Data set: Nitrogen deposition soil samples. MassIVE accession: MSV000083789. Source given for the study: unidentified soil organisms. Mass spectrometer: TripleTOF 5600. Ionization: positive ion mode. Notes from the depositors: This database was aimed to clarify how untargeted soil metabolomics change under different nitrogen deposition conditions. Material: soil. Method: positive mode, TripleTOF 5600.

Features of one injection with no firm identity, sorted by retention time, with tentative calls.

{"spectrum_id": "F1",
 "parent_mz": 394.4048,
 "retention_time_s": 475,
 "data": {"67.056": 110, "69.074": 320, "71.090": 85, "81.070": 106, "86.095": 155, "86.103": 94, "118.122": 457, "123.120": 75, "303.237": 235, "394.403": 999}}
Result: Fragments with one fitting formula: 118.122 C6H16NO+, 86.095 C5H12N+, 81.070 C6H9+. Often a marker: 86.095 (leucine or isoleucine immonium); isomers are possible.

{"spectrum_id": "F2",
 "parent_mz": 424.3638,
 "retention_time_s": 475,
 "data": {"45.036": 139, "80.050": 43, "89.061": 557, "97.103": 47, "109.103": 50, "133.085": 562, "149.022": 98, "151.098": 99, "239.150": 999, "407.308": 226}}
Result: [M+NH4]+ of C22H46O6; probably Laureth-5, CCCCCCCCCCCCOCCOCCOCCOCCOCCO or a near isomer. Estimated probability 0.74.
Fragment ions: 239.150 C10H23O6+
Structure candidates for C22H46O6 [M+NH4]+, most likely first: Laureth-5, CCCCCCCCCCCCOCCOCCOCCOCCOCCO, p=0.46; CCCCCCCCCCC(C)OCCOCCOCCOCCOCCO, p=0.17; CCCCCCCCCC(CC)OCCOCCOCCOCCOCCO, p=0.09; CCCCCCCC(CCCC)OCCOCCOCCOCCOCCO, p=0.04; none of these, p=0.24

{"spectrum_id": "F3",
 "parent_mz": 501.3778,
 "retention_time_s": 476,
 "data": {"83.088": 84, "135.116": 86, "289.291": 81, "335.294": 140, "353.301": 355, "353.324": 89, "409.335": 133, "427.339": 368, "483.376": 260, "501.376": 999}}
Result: Best ion formula, uncertain: C28H53O7+. A better scan would help confirm this.
